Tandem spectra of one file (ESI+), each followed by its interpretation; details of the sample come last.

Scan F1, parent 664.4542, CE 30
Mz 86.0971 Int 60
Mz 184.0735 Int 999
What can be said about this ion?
Likely the lipid PC 26:1;O (C34H66NO9P, [M+H]+). Eluted at 111 s.
Assigned peaks: 86.0971 C5H12N+; 184.0735 C5H15NO4P+

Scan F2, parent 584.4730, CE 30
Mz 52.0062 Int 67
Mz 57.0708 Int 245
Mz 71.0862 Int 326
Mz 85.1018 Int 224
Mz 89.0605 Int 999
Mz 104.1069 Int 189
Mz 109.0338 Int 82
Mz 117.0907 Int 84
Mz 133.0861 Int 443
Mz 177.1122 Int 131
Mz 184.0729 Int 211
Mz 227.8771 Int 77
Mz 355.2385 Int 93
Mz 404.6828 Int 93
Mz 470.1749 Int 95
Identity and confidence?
[M+NH4]+ of C30H62O9; a weak lead is CCCCCCCCCCCCCCOCCOCCOCCOCCOCCOCCOCCOCCO or something close to it. Likely class: Organooxygen compounds. Eluted at 104 s.
Possible structures for C30H62O9 [M+NH4]+ (probability): CCCCCCCCCCCCCCOCCOCCOCCOCCOCCOCCOCCOCCO, p=57%; something else, p=43%
Assigned peaks: 57.0708 C4H9+; 71.0862 C5H11+; 85.1018 C6H13+; 89.0605 C4H9O2+; 117.0907 C6H13O2+; 133.0861 C6H13O3+; 177.1122 C8H17O4+

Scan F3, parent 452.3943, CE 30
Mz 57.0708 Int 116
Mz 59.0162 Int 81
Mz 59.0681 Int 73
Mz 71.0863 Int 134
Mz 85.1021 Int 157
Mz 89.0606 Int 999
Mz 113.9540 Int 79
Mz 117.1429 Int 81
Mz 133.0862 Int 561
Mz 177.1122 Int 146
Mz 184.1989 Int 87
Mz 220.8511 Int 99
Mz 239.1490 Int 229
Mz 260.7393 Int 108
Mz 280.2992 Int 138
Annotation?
[M+NH4]+ of C24H50O6; a weak lead is CCCCCCCCCCCCCCOCCOCCOCCOCCOCCO or something close to it. Likely class: Organooxygen compounds. Eluted at 109 s.
Possible structures for C24H50O6 [M+NH4]+ (probability): CCCCCCCCCCCCCCOCCOCCOCCOCCOCCO, p=64%; something else, p=36%
Assigned peaks: 57.0708 C4H9+; 71.0863 C5H11+; 85.1021 C6H13+

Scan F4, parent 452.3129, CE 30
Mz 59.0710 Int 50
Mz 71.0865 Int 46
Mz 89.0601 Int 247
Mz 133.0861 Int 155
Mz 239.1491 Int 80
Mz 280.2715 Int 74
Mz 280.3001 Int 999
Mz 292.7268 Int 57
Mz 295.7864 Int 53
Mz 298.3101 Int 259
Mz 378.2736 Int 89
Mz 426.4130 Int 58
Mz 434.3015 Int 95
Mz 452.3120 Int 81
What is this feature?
Ion formula probably C22H47NO6P+. Likely class: Glycerophospholipids. Eluted at 106 s.
Assigned peaks: 71.0865 C5H11+; 280.3001 C19H38N+ (C3H9O6P lost); 452.3120 precursor

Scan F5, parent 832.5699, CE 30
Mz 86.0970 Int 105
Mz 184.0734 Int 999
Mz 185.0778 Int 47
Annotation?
Ion formula probably C44H83NO11P+. Eluted at 106 s.
Possible structures for C44H82NO11P [M+H]+ (probability): p-isopgf2-pc, CCCCCCCCCCCCCCCC(=O)OCC(COP(=O)([O-])OCC[N+](C)(C)C)OC(=O)CCCC=CCC1C(O)CC(O)C1C=CC(O)CCCCC, p=10%; CCCCCCCCCCCCCCCC(=O)OC(COC(=O)CCCCCCC1C(O)CC(=O)C1C=CC(O)CCCCC)COP(=O)([O-])OCC[N+](C)(C)C, p=3%; something else, p=87%
Assigned peaks: 86.0970 C5H12N+; 184.0734 C5H15NO4P+

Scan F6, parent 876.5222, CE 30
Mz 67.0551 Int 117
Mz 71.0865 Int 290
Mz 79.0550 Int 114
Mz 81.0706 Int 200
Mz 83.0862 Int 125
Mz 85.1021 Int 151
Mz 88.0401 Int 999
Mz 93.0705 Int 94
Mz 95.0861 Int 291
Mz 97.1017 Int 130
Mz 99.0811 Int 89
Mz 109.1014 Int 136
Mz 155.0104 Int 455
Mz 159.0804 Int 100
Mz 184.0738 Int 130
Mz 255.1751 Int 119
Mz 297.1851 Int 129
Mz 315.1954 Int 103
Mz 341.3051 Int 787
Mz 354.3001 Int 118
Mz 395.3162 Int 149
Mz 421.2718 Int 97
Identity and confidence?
By mass alone: 109.1014 C8H13+, 99.0811 C6H11O+, 97.1017 C7H13+, 95.0861 C7H11+, 93.0705 C7H9+, 88.0401 C3H6NO2+, 85.1021 C6H13+, 83.0862 C6H11+, 81.0706 C6H9+, 79.0550 C6H7+, 71.0865 C5H11+, 67.0551 C5H7+. Formula: undetermined. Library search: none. Eluted at 109 s.

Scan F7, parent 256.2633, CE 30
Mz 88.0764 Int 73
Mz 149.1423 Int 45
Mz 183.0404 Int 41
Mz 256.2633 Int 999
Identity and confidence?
Composition C16H34NO+; not identified further. Eluted at 110 s.

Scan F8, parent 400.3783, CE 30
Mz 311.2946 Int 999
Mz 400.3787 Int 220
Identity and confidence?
Composition C24H50NO3+; not identified further. Eluted at 109 s.

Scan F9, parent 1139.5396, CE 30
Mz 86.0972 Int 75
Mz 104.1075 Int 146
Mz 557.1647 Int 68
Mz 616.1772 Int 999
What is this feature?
By mass alone: 104.1075 C5H14NO+, 86.0972 C5H12N+. Formula: undetermined. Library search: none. Eluted at 105 s.

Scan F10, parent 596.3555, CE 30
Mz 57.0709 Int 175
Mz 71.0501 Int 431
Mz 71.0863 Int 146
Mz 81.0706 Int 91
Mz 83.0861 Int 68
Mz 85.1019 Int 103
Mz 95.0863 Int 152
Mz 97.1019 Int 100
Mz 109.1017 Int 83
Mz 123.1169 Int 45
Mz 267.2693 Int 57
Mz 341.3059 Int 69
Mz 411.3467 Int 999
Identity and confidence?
Composition C28H55NO10P+; not identified further. Likely class: Glycerophospholipids. Eluted at 102 s.
Assigned peaks: 57.0709 C4H9+; 71.0501 C4H7O+; 71.0863 C5H11+; 81.0706 C6H9+; 83.0861 C6H11+; 85.1019 C6H13+; 95.0863 C7H11+; 97.1019 C7H13+; 109.1017 C8H13+; 123.1169 C9H15+; 267.2693 C18H35O+; 341.3059 C21H41O3+

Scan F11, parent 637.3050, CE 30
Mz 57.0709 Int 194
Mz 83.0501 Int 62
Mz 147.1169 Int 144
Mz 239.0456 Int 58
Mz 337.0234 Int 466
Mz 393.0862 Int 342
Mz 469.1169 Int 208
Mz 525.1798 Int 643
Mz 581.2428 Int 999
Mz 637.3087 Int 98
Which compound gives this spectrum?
Ion formula probably C33H51O8P2+. Another ion of the same compound would help confirm this. Eluted at 112 s.

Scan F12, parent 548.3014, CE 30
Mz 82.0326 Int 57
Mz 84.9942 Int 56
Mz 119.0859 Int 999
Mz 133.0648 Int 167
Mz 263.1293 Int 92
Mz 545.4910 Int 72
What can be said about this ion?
By mass alone: 119.0859 C9H11+. Tentative formulas, best first: C33H42NO6+, score 0.31. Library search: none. Eluted at 101 s.

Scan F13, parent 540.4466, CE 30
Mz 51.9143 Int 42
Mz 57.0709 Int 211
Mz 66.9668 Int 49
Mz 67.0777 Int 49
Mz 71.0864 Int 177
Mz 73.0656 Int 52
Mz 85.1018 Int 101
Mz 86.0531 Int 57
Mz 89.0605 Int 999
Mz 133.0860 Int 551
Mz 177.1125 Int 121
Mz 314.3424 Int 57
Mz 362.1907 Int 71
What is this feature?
[M+NH4]+ of C28H58O8; a weak lead is CCCCCCCCCCCCCCOCCOCCOCCOCCOCCOCCOCCO or something close to it. Likely class: Organooxygen compounds. Eluted at 105 s.
Possible structures for C28H58O8 [M+NH4]+ (probability): CCCCCCCCCCCCCCOCCOCCOCCOCCOCCOCCOCCO, p=61%; something else, p=39%
Assigned peaks: 57.0709 C4H9+; 71.0864 C5H11+; 73.0656 C4H9O+; 85.1018 C6H13+; 314.3424 C20H44NO+

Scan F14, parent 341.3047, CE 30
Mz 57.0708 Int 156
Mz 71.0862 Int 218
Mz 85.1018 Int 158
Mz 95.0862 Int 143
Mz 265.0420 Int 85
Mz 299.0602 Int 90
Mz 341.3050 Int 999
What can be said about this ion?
Likely the lipid MG 18:0 (C21H42O4, [M+H-H2O]+). Eluted at 108 s.
Assigned peaks: 57.0708 C4H9+; 71.0862 C5H11+; 85.1018 C6H13+; 95.0862 C7H11+; 341.3050 precursor

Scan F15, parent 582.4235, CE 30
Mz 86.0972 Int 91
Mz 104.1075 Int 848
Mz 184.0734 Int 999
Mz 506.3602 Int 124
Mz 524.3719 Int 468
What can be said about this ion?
By mass alone: 104.1075 C5H14NO+, 86.0972 C5H12N+. Commonly read as 104.1075 (choline), though other structures fit. Formula: undetermined. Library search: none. Eluted at 105 s.

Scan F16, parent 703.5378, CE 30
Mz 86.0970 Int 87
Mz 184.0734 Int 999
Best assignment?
A weak lead: SM 33:2;O3, C38H75N2O7P, [M+H]+. Eluted at 110 s.
Assigned peaks: 86.0970 C5H12N+; 184.0734 C5H15NO4P+

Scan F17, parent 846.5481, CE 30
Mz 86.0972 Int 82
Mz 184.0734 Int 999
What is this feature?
A weak lead: PC 36:4;O4, C44H80NO12P, [M+H]+. Eluted at 112 s.
Assigned peaks: 86.0972 C5H12N+; 184.0734 C5H15NO4P+

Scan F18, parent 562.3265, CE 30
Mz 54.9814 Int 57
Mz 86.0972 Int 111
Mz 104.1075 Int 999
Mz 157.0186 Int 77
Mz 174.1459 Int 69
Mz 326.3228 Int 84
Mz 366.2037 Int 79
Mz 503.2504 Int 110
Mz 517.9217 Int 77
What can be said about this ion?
A weak lead: LPC 18:0, C26H54NO7P, [M+K]+. Eluted at 107 s.
Assigned peaks: 86.0972 C5H12N+; 104.1075 C5H14NO+

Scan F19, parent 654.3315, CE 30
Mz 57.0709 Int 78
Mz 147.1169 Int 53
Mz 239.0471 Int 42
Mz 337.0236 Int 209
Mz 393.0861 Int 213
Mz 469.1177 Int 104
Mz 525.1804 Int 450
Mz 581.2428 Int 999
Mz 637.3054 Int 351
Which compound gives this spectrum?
Ion formula probably C33H54NO8P2+. Eluted at 111 s.

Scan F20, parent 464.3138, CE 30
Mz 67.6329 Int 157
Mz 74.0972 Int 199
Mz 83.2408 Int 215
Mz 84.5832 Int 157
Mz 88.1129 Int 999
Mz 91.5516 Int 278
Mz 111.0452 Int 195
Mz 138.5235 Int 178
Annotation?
Lipid LPE O-18:2 (C23H46NO6P, [M+H]+); chains and positions are not fixed. This scan alone may not settle the call. Eluted at 109 s.
Assigned peaks: 74.0972 C4H12N+; 88.1129 C5H14N+; 111.0452 C6H7O2+

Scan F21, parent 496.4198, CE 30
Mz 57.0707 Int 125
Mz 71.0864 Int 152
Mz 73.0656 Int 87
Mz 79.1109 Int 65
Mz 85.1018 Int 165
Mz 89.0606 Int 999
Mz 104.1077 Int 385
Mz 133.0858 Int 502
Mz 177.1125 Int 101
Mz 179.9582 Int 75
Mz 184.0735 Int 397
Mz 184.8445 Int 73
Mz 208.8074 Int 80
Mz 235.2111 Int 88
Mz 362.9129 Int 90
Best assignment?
By mass alone: 104.1077 C5H14NO+, 89.0606 C4H9O2+, 85.1018 C6H13+, 73.0656 C4H9O+, 71.0864 C5H11+, 57.0707 C4H9+. Commonly read as 104.1077 (choline), 89.0606 (polyethylene glycol unit), though other structures fit. Formula: undetermined. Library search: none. Eluted at 106 s.

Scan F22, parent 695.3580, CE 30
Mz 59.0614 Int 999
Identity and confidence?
Ion formula probably C35H57N2O8P2+. Another ion of the same compound would help confirm this. Eluted at 111 s.
Assigned peaks: 59.0614 C2H7N2+

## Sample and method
Organism: Homo sapiens
Acquired on: Thermo Q Exactive Orbitrap
Study design: Untargeted lipidomics of whole blood from patients with maple syrup urine disease (MSUD), MSUD patients after liver transplantation, and healthy controls. The study asks how blood lipid profiles differ between these groups.
Sample metadata: material: whole blood; clinical group: healthy control; method: reversed-phase C18, positive mode; extract: methanol; sample source: Whole blood
Project: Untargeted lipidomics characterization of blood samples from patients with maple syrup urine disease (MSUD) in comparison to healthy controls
